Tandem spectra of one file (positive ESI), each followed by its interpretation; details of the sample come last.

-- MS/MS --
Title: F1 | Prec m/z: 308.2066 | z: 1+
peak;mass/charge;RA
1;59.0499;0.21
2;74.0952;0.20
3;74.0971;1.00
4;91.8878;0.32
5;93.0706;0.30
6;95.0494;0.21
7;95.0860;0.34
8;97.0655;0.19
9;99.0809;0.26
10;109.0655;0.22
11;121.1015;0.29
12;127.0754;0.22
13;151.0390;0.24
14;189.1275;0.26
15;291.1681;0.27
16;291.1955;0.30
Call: The ion is C14H30NO6+. This scan alone may not settle the call. Observed at 177 s.
Assigned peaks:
59.0499: C3H7O+
93.0706: C7H9+
95.0494: C6H7O+
95.0860: C7H11+
97.0655: C6H9O+
99.0809: C6H11O+
109.0655: C7H9O+
121.1015: C9H13+
127.0754: C7H11O2+
151.0390: C8H7O3+
189.1275: C13H17O+

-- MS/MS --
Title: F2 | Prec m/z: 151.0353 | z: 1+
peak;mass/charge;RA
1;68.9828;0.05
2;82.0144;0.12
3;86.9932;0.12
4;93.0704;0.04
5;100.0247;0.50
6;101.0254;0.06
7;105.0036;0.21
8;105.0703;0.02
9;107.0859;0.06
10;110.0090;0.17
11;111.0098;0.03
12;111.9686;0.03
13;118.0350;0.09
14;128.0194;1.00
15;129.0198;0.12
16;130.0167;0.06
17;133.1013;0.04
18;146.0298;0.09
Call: Probably not a sample metabolite as such: magnesium adduct ion, MgC5H7N2O2+. Observed at 178 s.

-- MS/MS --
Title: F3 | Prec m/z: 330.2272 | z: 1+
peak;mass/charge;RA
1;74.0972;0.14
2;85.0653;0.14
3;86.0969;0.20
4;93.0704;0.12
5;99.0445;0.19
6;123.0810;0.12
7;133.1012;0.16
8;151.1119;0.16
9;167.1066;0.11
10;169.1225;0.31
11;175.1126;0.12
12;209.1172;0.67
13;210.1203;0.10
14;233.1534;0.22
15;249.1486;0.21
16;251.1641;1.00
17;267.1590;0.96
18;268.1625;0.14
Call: C17H32NO5+; most likely C17H28O5 as [M+NH4]+. No structure assigned. Observed at 179 s.
Assigned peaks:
85.0653: C5H9O+
93.0704: C7H9+
99.0445: C5H7O2+
123.0810: C8H11O+
133.1012: C10H13+
151.1119: C10H15O+
167.1066: C10H15O2+
169.1225: C10H17O2+
175.1126: C12H15O+
233.1534: C15H21O2+ loss of C2H11NO3
249.1486: C15H21O3+ loss of C2H11NO2
251.1641: C15H23O3+ loss of C2H9NO2
267.1590: C15H23O4+ loss of C2H9NO
Ranked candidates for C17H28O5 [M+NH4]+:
0.22 Arteether, CCOC1OC2OC3(C)CCC4C(C)CCC(C1C)C24OO3
0.78 not listed

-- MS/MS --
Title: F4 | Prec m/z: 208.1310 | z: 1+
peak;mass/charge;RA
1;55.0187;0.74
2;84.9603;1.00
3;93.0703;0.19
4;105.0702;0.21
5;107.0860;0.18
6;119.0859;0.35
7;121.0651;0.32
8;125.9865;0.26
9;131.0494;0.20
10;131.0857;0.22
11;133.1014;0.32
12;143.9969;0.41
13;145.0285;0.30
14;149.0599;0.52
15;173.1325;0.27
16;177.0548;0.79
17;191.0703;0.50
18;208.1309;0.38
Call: The ion is C10H19NNaO2+. This ion alone may not settle the call. Much of the strong signal is not assigned to this ion. Observed at 181 s.

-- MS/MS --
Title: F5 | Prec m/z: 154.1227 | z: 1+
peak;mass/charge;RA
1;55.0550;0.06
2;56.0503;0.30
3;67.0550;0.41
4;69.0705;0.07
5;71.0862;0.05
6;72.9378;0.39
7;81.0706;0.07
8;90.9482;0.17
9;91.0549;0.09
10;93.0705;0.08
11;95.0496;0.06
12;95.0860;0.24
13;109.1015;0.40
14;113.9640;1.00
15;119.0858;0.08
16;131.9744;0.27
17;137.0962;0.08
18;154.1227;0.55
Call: The ion is C9H16NO+. Observed at 182 s.

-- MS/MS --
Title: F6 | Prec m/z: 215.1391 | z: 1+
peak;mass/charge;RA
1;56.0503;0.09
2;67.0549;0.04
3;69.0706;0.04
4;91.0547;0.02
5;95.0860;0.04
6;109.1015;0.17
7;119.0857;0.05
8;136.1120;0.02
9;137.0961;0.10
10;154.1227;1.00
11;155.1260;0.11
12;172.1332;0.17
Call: Likely Dethiobiotin, CC1NC(=O)NC1CCCCCC(=O)O (C10H18N2O3, [M+H]+). Observed at 182 s.
Assigned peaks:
56.0503: C3H6N+
67.0549: C5H7+
69.0706: C5H9+
109.1015: C8H13+
119.0857: C9H11+ loss of CH8N2O3
137.0961: C9H13O+ loss of CH6N2O2
154.1227: C9H16NO+ loss of CH3NO2
172.1332: C9H18NO2+ loss of HNCO
Ranked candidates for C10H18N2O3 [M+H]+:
0.78 Dethiobiotin, CC1NC(=O)NC1CCCCCC(=O)O
0.22 not listed

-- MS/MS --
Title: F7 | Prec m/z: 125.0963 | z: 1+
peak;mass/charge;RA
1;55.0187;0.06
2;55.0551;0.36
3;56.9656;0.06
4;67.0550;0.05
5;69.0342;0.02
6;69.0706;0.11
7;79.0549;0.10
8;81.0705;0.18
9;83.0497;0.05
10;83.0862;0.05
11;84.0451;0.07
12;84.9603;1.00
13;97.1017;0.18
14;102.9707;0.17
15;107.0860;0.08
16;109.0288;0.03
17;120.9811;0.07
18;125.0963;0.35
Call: C8H13O+; most likely C8H12O as [M+H]+. No structure assigned. Observed at 183 s.

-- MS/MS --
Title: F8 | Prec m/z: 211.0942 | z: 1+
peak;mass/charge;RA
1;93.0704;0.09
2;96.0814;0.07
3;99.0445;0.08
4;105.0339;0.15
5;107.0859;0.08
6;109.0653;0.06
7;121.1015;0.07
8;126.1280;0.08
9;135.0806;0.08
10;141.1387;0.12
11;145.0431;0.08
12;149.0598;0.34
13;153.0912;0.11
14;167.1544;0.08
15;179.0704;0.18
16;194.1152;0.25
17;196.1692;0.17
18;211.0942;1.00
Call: Ion formula probably C9H16NaO4+. This scan alone may not settle the call. Observed at 183 s.

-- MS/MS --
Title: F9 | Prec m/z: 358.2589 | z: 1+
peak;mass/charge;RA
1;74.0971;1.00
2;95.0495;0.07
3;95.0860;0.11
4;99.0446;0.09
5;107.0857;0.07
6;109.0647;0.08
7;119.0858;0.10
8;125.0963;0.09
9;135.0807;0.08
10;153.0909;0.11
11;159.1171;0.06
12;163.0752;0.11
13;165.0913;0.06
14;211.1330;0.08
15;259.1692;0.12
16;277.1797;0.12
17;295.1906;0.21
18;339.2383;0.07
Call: Ion formula probably C19H36NO5+. Observed at 185 s.
Assigned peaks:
95.0495: C6H7O+
95.0860: C7H11+
99.0446: C5H7O2+
107.0857: C8H11+
109.0647: C7H9O+
119.0858: C9H11+
125.0963: C8H13O+
135.0807: C9H11O+
153.0909: C9H13O2+
159.1171: C12H15+
163.0752: C10H11O2+
165.0913: C10H13O2+
211.1330: C12H19O3+
259.1692: C17H23O2+ loss of C2H13NO3
277.1797: C17H25O3+ loss of C2H11NO2
295.1906: C17H27O4+ loss of C2H9NO

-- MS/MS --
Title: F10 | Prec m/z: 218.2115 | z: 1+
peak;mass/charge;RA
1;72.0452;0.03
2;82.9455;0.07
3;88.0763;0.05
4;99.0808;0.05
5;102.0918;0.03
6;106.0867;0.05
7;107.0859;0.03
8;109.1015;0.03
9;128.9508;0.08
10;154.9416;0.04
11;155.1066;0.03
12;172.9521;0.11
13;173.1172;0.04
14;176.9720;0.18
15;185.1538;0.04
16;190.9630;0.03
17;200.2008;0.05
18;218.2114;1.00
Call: The ion is C12H28NO2+. Observed at 186 s.

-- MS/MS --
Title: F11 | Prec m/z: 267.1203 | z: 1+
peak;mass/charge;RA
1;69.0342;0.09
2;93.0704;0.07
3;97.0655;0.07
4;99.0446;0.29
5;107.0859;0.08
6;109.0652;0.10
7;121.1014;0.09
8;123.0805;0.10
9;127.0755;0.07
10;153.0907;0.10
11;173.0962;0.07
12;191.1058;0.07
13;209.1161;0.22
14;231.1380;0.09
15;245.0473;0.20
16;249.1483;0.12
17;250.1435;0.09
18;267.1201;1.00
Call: C12H20NaO5+; most likely C12H20O5 as [M+Na]+. No structure assigned. This scan alone may not settle the call. Observed at 186 s.
Assigned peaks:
69.0342: C4H5O+
93.0704: C7H9+
97.0655: C6H9O+
99.0446: C5H7O2+
107.0859: C8H11+
109.0652: C7H9O+
121.1014: C9H13+
123.0805: C8H11O+
127.0755: C7H11O2+
153.0907: C9H13O2+
173.0962: C12H13O+ loss of H7NaO4
209.1161: C10H18NaO3+ loss of C2H2O2
267.1201: C12H20NaO5+ precursor

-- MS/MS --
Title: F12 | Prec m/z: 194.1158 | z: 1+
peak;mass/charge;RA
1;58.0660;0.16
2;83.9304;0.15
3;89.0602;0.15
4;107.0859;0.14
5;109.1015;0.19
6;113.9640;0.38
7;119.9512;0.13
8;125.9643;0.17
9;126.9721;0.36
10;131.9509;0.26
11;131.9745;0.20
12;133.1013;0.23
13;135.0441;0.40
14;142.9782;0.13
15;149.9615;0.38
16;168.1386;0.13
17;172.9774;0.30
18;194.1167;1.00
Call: Likely inorganic or metal-containing ion. This scan alone may not settle the call. Observed at 187 s.

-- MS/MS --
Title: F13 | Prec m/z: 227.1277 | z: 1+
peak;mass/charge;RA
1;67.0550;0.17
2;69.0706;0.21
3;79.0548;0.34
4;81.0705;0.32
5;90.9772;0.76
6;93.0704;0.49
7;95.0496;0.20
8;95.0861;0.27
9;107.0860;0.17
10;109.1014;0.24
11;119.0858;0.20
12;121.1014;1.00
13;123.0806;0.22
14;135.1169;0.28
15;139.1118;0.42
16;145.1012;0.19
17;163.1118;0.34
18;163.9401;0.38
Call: C12H19O4+; most likely C12H18O4 as [M+H]+. No structure assigned. Observed at 187 s.
Assigned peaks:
67.0550: C5H7+
69.0706: C5H9+
79.0548: C6H7+
81.0705: C6H9+
93.0704: C7H9+
95.0496: C6H7O+
95.0861: C7H11+
107.0860: C8H11+
109.1014: C8H13+
119.0858: C9H11+
121.1014: C9H13+
123.0806: C8H11O+
135.1169: C10H15+ loss of C2H4O4
139.1118: C9H15O+ loss of C3H4O3
145.1012: C11H13+ loss of CH6O4
163.1118: C11H15O+ loss of CH2O2 + H2O

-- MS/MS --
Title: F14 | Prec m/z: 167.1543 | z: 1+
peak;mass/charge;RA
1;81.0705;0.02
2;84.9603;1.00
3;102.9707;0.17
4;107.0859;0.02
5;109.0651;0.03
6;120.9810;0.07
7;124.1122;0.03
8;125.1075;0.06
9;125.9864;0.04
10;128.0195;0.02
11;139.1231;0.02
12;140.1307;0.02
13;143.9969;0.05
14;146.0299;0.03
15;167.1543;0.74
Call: Ion formula probably C10H19N2+. The call may need more than this one scan. Much of the strong signal is not assigned to this ion. Observed at 188 s.

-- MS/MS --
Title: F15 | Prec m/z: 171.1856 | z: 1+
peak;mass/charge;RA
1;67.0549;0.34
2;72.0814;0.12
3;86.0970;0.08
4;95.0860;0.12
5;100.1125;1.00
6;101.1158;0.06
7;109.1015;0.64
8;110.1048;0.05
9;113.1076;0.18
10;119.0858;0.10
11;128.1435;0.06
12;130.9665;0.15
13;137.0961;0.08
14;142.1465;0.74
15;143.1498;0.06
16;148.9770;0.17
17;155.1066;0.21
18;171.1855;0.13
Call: C10H23N2+; most likely C10H22N2 as [M+H]+. No structure assigned. Observed at 188 s.
Assigned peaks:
67.0549: C5H7+
72.0814: C4H10N+ loss of C6H13N
86.0970: C5H12N+ loss of C5H11N
100.1125: C6H14N+ loss of C4H9N
113.1076: C6H13N2+ loss of C4H10
128.1435: C8H18N+ loss of C2H5N
171.1855: C10H23N2+ precursor

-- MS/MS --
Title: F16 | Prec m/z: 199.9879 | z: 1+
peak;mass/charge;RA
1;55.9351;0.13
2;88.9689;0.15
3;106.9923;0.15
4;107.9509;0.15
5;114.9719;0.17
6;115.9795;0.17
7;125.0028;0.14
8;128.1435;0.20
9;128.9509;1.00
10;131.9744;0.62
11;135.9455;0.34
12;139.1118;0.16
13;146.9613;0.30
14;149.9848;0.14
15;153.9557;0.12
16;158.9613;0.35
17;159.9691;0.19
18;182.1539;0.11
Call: Likely inorganic or metal-containing ion. Observed at 189 s.

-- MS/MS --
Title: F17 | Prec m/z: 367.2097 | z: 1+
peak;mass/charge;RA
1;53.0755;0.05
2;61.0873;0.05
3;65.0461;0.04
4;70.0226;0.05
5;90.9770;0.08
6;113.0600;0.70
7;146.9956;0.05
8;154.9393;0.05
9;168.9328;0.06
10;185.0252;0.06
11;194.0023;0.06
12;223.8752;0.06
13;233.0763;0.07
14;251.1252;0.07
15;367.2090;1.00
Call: Ion formula probably C18H32NaO6+. This scan alone may not settle the call. Observed at 189 s.
Assigned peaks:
113.0600: C6H9O2+
251.1252: C12H20NaO4+
367.2090: C18H32NaO6+ precursor

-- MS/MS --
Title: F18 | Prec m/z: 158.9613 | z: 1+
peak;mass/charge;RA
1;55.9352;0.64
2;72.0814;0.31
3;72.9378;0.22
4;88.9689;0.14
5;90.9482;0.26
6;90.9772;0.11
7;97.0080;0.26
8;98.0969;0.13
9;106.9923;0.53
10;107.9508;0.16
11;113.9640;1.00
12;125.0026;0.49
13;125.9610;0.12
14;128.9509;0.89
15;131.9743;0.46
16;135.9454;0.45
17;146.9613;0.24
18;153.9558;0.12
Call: Likely inorganic or metal-containing ion. Observed at 189 s.

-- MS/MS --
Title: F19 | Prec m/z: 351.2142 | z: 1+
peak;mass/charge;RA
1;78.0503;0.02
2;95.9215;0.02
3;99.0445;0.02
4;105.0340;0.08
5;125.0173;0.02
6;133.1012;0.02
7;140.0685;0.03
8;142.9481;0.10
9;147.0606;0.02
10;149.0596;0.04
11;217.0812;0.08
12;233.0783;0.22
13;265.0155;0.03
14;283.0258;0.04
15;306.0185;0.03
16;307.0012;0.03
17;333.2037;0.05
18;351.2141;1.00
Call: Ion formula probably C18H32NaO5+. Observed at 191 s.

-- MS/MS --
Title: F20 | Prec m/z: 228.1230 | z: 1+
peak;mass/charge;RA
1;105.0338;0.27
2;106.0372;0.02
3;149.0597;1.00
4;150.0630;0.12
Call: Likely 2-(2-Hydroxyethoxy)ethyl benzoate, O=C(OCCOCCO)c1ccccc1 (C11H14O4, [M+NH4]+). Class: Benzene and substituted derivatives. Observed at 192 s.
Assigned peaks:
105.0338: C7H5O+ benzoyl
149.0597: C9H9O2+ loss of C2H9NO2
Ranked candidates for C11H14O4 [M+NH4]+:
0.82 2-(2-Hydroxyethoxy)ethyl benzoate, O=C(OCCOCCO)c1ccccc1
0.18 not listed

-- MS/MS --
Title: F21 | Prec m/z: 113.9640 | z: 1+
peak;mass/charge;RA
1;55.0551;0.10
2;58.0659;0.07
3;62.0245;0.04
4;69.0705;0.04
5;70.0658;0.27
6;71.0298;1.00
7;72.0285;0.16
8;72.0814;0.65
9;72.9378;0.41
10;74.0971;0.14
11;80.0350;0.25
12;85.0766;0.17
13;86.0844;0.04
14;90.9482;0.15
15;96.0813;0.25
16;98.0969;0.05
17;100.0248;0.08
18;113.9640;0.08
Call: Probably not a sample metabolite as such: iron adduct ion, FeC2H4NO+. This scan alone may not settle the call. Observed at 193 s.

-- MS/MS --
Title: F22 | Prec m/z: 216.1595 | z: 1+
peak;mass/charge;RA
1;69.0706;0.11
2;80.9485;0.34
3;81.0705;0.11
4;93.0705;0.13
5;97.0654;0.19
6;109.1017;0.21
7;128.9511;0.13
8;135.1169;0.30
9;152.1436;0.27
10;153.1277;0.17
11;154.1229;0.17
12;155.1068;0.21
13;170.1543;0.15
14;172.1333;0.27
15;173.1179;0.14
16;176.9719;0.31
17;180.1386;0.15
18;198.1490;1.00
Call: C11H22NO3+; most likely C11H21NO3 as [M+H]+. No structure assigned. Observed at 195 s.
Assigned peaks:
69.0706: C5H9+
81.0705: C6H9+
93.0705: C7H9+
97.0654: C6H9O+
109.1017: C8H13+
135.1169: C10H15+ loss of CH7NO3
152.1436: C10H18N+ loss of CH2O2 + H2O
153.1277: C10H17O+ loss of CH5NO2
154.1229: C9H16NO+ loss of C2H6O2
155.1068: C9H15O2+ loss of C2H7NO
170.1543: C10H20NO+ loss of CH2O2
172.1333: C9H18NO2+ loss of C2H4O
173.1179: C9H17O3+ loss of C2H5N
180.1386: C11H18NO+ loss of 2 H2O
198.1490: C11H20NO2+ loss of H2O
Ranked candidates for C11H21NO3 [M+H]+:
0.17 11-amino-11-oxoundecanoic acid, NC(=O)CCCCCCCCCC(=O)O (in silico)
0.83 not listed

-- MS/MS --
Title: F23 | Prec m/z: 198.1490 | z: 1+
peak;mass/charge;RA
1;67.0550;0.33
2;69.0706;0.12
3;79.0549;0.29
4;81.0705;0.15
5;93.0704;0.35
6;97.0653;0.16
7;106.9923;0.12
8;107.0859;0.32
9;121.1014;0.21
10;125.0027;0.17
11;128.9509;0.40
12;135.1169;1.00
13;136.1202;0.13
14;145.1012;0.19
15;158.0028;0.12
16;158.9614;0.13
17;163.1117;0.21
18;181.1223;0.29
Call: Ion formula probably C11H20NO2+. Observed at 195 s.
Assigned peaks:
67.0550: C5H7+
69.0706: C5H9+
79.0549: C6H7+
81.0705: C6H9+
93.0704: C7H9+
97.0653: C6H9O+
107.0859: C8H11+ loss of C3H9NO2
121.1014: C9H13+ loss of C2H7NO2
135.1169: C10H15+ loss of CH5NO2
145.1012: C11H13+ loss of 2 H2O + NH3
163.1117: C11H15O+ loss of H2O + NH3
181.1223: C11H17O2+ loss of NH3

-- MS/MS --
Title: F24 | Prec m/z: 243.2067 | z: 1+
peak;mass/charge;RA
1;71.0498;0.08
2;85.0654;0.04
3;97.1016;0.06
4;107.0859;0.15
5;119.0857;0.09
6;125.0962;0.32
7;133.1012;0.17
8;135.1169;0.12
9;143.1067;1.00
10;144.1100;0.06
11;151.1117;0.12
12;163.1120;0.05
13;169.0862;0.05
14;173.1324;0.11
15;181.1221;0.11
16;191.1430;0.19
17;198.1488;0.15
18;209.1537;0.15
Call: Losses from the precursor: C2H7N to 198.1488. Formula candidates: C13H27N2O2+ (score 0.77, explains 59%). Top candidate: [M+H]+ of C13H26N2O2. Assuming C13H27N2O2+: assigned ions: 198.1488 C11H20NO2+, 151.1117 C10H15O+, 143.1067 C8H15O2+, 135.1169 C10H15+, 133.1012 C10H13+, 125.0962 C8H13O+, 119.0857 C9H11+, 107.0859 C8H11+, 97.1016 C7H13+, 85.0654 C5H9O+, 71.0498 C4H7O+. Observed at 195 s.

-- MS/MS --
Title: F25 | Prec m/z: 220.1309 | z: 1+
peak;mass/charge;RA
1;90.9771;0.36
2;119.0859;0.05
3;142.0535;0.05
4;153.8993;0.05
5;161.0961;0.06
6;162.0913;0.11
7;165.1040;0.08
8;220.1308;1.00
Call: Likely inorganic or metal-containing ion. This scan alone may not settle the call. Observed at 196 s.

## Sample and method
Organism or sample type: Homo sapiens
Instrument: Q Exactive
Study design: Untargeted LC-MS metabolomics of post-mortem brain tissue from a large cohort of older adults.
Material: brain tissue
Title: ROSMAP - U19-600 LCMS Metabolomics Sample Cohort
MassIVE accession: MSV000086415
